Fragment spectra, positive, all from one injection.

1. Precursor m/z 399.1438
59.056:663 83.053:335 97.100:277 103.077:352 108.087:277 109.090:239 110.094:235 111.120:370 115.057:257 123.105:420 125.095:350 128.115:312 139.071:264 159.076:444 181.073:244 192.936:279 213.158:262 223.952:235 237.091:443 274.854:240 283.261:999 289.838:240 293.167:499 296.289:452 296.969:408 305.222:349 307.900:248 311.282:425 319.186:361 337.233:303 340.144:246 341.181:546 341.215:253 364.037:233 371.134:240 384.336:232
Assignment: Ion formula probably C22H23O7+. Much of the strong signal is not assigned to this ion. Retention time: 1420 s.

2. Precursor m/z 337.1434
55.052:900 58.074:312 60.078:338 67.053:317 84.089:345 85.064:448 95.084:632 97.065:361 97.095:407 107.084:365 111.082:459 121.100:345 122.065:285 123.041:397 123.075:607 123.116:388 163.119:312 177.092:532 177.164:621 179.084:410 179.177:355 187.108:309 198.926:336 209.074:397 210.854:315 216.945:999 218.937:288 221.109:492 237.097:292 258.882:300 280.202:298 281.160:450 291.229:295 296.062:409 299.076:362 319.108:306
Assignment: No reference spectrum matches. No confident formula. By mass alone: 123.116 C9H15+, 97.065 C6H9O+, 67.053 C5H7+. Retention time: 1440 s.

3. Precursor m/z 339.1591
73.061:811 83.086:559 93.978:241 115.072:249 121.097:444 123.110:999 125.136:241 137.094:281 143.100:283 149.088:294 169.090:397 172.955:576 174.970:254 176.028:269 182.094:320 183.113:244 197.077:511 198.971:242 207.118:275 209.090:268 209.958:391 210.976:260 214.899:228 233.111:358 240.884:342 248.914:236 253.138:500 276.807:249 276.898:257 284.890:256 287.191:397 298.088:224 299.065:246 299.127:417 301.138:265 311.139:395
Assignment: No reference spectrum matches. No confident formula. Neutral losses: C5H8O4 to 207.118. By mass alone: 121.097 C4H13N2O2+, 83.086 C6H11+. Retention time: 1425 s.

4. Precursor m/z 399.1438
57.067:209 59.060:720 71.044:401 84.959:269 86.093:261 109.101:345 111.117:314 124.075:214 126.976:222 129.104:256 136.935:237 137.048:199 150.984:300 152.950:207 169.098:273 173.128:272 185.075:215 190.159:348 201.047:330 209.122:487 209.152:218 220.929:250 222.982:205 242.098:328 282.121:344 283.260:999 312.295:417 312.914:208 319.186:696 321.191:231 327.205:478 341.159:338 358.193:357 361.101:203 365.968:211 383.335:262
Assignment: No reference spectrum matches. No confident formula. Neutral losses: SO3 to 319.186. By mass alone: 111.117 C8H15+, 109.101 C8H13+, 59.060 C2H7N2+. Retention time: 1445 s.

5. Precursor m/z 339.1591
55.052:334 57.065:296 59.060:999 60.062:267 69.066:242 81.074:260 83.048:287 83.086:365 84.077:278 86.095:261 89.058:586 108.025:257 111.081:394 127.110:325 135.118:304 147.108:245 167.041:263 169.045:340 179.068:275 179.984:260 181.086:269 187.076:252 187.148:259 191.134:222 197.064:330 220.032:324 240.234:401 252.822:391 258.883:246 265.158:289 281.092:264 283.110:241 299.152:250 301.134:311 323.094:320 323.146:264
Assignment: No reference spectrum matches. No confident formula. Neutral losses: C2H2O3 to 265.158. By mass alone: 111.081 C7H11O+, 83.086 C6H11+, 59.060 C2H7N2+. Retention time: 1446 s.

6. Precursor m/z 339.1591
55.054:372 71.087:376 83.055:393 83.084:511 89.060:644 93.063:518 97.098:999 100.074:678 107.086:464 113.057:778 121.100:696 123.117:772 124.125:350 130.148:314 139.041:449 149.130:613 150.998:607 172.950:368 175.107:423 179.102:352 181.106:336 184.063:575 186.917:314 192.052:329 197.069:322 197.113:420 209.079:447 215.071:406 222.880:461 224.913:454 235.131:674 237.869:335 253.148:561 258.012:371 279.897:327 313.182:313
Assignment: Ion formula probably C21H23O4+. Much of the strong signal is not assigned to this ion. Retention time: 1429 s.

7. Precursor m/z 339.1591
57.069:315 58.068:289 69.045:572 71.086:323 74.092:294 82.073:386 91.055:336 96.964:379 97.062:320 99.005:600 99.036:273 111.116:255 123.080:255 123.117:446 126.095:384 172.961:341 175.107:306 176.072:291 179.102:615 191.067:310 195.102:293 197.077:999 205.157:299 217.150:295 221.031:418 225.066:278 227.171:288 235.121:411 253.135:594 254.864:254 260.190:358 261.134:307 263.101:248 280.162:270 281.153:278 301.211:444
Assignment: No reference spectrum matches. No confident formula. By mass alone: 123.117 C9H15+, 111.116 C8H15+, 91.055 C7H7+, 71.086 C5H11+, 69.045 C3H5N2+. Possible markers: 91.055 (benzyl or tropylium). Retention time: 1418 s.

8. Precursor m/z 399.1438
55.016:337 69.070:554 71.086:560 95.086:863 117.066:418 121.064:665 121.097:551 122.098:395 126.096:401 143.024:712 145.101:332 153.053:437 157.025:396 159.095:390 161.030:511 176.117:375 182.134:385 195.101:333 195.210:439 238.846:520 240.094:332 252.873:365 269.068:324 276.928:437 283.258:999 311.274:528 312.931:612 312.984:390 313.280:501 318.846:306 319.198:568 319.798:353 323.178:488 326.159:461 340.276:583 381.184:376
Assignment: Ion formula probably C22H23O7+. Much of the strong signal is not assigned to this ion. Retention time: 1438 s.

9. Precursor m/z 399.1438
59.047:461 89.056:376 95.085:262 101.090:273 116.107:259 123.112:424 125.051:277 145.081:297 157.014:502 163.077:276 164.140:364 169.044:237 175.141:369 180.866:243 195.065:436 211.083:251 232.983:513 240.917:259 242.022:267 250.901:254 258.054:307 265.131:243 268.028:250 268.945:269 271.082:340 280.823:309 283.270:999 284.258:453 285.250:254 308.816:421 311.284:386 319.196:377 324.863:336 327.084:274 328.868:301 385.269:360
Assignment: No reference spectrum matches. No confident formula. By mass alone: 116.107 C6H14NO+, 95.085 C7H11+. Retention time: 1417 s.

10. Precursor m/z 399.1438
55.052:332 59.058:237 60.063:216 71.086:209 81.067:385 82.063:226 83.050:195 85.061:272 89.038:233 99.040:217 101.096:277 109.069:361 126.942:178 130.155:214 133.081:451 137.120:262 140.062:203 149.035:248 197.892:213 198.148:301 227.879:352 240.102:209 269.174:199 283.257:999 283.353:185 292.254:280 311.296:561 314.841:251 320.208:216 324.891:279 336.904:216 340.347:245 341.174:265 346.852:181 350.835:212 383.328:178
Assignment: Ion formula probably C22H23O7+. A better scan would help confirm this. Much of the strong signal is not assigned to this ion. Retention time: 1431 s.

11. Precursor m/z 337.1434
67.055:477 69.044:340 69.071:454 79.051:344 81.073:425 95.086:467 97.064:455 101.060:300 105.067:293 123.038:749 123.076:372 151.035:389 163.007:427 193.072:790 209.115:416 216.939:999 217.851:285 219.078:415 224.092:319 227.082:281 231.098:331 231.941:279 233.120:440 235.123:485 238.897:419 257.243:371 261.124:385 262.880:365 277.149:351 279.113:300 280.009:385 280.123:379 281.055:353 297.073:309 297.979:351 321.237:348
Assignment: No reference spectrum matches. No confident formula. By mass alone: 101.060 C5H9O2+, 95.086 C7H11+, 69.044 C3H5N2+, 67.055 C5H7+. Retention time: 1433 s.

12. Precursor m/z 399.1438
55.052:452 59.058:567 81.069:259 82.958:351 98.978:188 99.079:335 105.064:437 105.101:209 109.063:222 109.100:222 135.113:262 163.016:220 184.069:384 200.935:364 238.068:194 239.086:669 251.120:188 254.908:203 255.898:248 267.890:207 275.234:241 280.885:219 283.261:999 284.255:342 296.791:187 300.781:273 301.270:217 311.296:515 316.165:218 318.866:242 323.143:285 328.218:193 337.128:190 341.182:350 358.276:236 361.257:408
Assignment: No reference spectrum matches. No confident formula. By mass alone: 105.101 C4H13N2O+, 81.069 C6H9+. Retention time: 1413 s.

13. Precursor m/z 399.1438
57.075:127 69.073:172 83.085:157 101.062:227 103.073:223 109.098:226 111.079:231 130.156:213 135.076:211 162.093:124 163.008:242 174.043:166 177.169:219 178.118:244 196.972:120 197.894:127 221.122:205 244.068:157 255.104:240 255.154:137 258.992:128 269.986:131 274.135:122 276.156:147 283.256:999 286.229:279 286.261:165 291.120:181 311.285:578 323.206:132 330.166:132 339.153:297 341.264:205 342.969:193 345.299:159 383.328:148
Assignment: Ion formula probably C22H23O7+. A better scan would help confirm this. Much of the strong signal is not assigned to this ion. Retention time: 1427 s.

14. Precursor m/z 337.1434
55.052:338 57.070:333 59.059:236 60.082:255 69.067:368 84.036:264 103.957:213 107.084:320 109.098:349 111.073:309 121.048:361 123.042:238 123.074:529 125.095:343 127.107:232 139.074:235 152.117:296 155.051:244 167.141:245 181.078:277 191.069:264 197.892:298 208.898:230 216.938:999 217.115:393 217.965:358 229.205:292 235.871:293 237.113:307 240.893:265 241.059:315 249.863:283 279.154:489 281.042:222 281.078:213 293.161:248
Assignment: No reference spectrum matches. No confident formula. By mass alone: 107.084 C8H11+, 57.070 C4H9+. Retention time: 1426 s.

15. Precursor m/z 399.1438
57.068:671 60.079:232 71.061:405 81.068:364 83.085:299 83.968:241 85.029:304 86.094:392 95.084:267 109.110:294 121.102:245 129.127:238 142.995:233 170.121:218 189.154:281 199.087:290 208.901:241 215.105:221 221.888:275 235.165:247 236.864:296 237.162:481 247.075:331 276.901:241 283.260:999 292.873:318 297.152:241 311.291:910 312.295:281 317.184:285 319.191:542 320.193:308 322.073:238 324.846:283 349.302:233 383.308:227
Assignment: Ion formula probably C22H23O7+. A better scan would help confirm this. Much of the strong signal is not assigned to this ion. Retention time: 1434 s.

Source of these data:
Organism: Homo sapiens
Instrument: 6520 Quadrupole Time-of-Flight LC/MS
Study design: In vitro metabolism of curcumin by human liver microsomes, analysed by LC-MS to detect curcumin metabolites.
Preparation in this study: Curcumin incubated with human liver microsomes in vitro; analysed by LC-QTOF MS on an Agilent 6520.
Treatment: curcumin
Setting: in vitro incubation
Material: human liver microsomes
Study: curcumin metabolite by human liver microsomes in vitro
